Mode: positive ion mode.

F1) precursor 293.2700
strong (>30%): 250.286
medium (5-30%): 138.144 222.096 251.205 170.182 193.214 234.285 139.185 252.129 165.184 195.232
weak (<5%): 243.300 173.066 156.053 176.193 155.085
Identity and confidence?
Composition C17H33N4+; not identified further. This scan alone may not settle the call. Some main peaks are unassigned, so the spectrum may be mixed. RT = 87.2 min

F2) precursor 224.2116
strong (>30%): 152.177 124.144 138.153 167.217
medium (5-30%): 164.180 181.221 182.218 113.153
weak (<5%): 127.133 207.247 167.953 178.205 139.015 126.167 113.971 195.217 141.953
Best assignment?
Composition C13H26N3+; not identified further. This scan alone may not settle the call. Some main peaks are unassigned, so the spectrum may be mixed. RT = 87.4 min

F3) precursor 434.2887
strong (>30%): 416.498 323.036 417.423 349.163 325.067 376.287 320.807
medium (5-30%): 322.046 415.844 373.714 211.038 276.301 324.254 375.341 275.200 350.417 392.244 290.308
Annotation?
Ion formula probably C25H40NO5+. Some main peaks are unassigned, so the spectrum may be mixed. RT = 87.4 min

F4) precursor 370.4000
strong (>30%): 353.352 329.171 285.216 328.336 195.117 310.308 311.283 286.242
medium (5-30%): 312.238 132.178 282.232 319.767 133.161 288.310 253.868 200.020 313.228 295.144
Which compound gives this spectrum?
Ion formula probably C24H52NO+. This scan alone may not settle the call. Some main peaks are unassigned, so the spectrum may be mixed. RT = 87.4 min

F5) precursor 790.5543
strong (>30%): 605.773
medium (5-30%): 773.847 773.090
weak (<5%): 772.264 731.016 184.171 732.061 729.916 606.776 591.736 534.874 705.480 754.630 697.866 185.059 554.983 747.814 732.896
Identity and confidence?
Composition C42H81NO10P+; not identified further. This scan alone may not settle the call. Some main peaks are unassigned, so the spectrum may be mixed. RT = 87.5 min

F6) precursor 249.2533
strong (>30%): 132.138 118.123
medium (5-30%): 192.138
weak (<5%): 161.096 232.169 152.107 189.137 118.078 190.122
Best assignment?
By mass alone: 132.138 C7H18NO+, 118.123 C6H16NO+. RT = 87.6 min

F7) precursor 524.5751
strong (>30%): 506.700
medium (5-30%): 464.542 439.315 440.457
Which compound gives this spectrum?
Ion formula probably C35H74NO+. RT = 87.6 min

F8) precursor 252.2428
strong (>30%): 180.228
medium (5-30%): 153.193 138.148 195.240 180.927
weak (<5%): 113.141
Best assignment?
Composition C15H30N3+; not identified further. This scan alone may not settle the call. Some main peaks are unassigned, so the spectrum may be mixed. RT = 87.7 min

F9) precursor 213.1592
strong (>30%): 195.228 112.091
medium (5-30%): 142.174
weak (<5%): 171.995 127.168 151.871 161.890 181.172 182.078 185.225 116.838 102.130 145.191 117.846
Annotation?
Composition C11H21N2O2+; not identified further. This scan alone may not settle the call. Some main peaks are unassigned, so the spectrum may be mixed. RT = 87.7 min

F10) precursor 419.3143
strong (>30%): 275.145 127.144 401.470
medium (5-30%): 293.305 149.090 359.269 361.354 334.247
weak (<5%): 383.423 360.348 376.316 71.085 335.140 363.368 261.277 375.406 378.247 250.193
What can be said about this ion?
Ion formula probably C26H43O4+. This scan alone may not settle the call. Some main peaks are unassigned, so the spectrum may be mixed. RT = 87.7 min

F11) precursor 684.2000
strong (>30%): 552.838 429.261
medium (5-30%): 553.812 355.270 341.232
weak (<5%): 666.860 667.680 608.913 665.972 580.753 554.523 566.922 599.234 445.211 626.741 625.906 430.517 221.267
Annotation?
Likely siloxane background ion. This scan alone may not settle the call. RT = 87.8 min

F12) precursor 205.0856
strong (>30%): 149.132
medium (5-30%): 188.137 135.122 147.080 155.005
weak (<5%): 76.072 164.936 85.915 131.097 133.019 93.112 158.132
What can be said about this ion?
Ion formula probably C12H13O3+. This scan alone may not settle the call. Some main peaks are unassigned, so the spectrum may be mixed. RT = 87.8 min

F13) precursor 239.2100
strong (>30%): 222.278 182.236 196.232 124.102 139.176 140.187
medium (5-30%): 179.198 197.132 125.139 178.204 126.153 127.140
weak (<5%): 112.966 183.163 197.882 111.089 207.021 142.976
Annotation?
Composition C14H27N2O+; not identified further. This scan alone may not settle the call. Some main peaks are unassigned, so the spectrum may be mixed. RT = 87.8 min

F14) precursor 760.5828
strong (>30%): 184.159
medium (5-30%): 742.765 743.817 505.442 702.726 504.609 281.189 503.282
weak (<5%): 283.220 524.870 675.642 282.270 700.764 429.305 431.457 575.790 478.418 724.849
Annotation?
Ion formula probably C42H83NO8P+. Some main peaks are unassigned, so the spectrum may be mixed. RT = 87.9 min

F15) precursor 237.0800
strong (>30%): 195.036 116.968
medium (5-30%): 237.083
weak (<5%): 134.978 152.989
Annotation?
Likely calcium adduct ion: CaC8H21O3S+. RT = 87.9 min

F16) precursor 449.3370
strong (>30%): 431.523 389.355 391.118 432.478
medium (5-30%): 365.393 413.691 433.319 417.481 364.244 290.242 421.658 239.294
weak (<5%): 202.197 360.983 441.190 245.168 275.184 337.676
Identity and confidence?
Ion formula probably C26H45N2O4+. This scan alone may not settle the call. Some main peaks are unassigned, so the spectrum may be mixed. RT = 87.9 min

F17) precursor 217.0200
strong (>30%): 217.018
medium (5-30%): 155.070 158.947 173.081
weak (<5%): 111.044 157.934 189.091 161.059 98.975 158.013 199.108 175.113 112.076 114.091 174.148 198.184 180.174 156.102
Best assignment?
Unassigned. RT = 88.0 min

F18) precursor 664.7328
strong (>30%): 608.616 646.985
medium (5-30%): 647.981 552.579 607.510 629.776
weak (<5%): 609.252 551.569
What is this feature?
Likely inorganic or metal-containing ion. RT = 88.0 min

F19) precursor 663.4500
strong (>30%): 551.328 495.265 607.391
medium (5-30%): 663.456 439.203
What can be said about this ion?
[M+H]+ of C42H63O4P, probably Tris(2,4-di-tert-butylphenyl)phosphate, CC(C)(C)c1ccc(OP(=O)(Oc2ccc(C(C)(C)C)cc2C(C)(C)C)Oc2ccc(C(C)(C)C)cc2C(C)(C)C)c(C(C)(C)C)c1. Class: Organic phosphoric acids and derivatives. RT = 88.0 min.
Candidates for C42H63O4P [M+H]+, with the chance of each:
  80% Tris(2,4-di-tert-butylphenyl)phosphate, CC(C)(C)c1ccc(OP(=O)(Oc2ccc(C(C)(C)C)cc2C(C)(C)C)Oc2ccc(C(C)(C)C)cc2C(C)(C)C)c(C(C)(C)C)c1
  4% tris(3,5-ditert-butylphenyl) phosphate, CC(C)(C)c1cc(OP(=O)(Oc2cc(C(C)(C)C)cc(C(C)(C)C)c2)Oc2cc(C(C)(C)C)cc(C(C)(C)C)c2)cc(C(C)(C)C)c1
  16% something else
Peak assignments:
  663.456: C42H64O4P+ (precursor)
  607.391: C38H56O4P+ (loss of C4H8)
  551.328: C34H48O4P+
  495.265: C30H40O4P+
  439.203: C26H32O4P+

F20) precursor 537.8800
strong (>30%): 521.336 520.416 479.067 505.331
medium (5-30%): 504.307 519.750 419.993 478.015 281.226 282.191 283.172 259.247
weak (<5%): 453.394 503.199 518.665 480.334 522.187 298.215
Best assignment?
Likely inorganic or metal-containing ion. This scan alone may not settle the call. RT = 88.0 min

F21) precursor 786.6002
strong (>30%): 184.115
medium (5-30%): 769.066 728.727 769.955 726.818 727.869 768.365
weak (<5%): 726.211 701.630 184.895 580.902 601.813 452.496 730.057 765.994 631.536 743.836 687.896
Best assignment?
Ion formula probably C44H85NO8P+. Some main peaks are unassigned, so the spectrum may be mixed. RT = 88.1 min

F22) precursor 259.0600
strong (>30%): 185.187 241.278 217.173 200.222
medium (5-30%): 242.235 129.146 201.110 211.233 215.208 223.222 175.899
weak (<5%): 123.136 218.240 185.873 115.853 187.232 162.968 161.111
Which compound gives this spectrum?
Ion formula probably C14H11O5+. This scan alone may not settle the call. Some main peaks are unassigned, so the spectrum may be mixed. RT = 88.2 min

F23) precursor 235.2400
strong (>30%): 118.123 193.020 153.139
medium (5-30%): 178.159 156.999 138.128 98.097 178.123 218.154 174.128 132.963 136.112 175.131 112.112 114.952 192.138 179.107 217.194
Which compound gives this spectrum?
Possibly a dimer of the ion at 118.123. By mass alone: 118.123 C6H16NO+. RT = 88.2 min

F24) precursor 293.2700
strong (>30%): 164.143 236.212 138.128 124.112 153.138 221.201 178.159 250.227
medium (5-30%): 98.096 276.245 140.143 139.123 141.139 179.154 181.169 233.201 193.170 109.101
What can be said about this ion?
Candidate ion formulas, none certain: C17H33N4+, score 0.81. Top candidate: [M+H]+ of C17H32N4. Under C17H33N4+: fragment formulas: 276.245 C17H30N3+, 250.227 C15H28N3+, 236.212 C14H26N3+, 233.201 C15H25N2+, 221.201 C14H25N2+, 193.170 C12H21N2+, 181.169 C11H21N2+, 179.154 C11H19N2+, 178.159 C12H20N+, 164.143 C11H18N+, 153.138 C9H17N2+, 141.139 C8H17N2+, 140.143 C9H18N+, 139.123 C8H15N2+, 138.128 C9H16N+, 124.112 C8H14N+, 109.101 C8H13+, 98.096 C6H12N+. Mass differences fit NH3 to 276.245. RT = 88.2 min

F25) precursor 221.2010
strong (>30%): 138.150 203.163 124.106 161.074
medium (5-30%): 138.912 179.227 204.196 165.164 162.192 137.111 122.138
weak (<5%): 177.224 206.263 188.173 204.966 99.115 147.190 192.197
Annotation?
Ion formula probably C14H25N2+. This ion alone may not settle the call. Some main peaks are unassigned, so the spectrum may be mixed. RT = 88.3 min

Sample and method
Species: Homo sapiens
Mass spectrometer: LTQ Orbitrap Velos
Material: primary human airway epithelial cells
Time: 36 h
Method: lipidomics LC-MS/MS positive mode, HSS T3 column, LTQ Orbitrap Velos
Treatment: mock infection
Data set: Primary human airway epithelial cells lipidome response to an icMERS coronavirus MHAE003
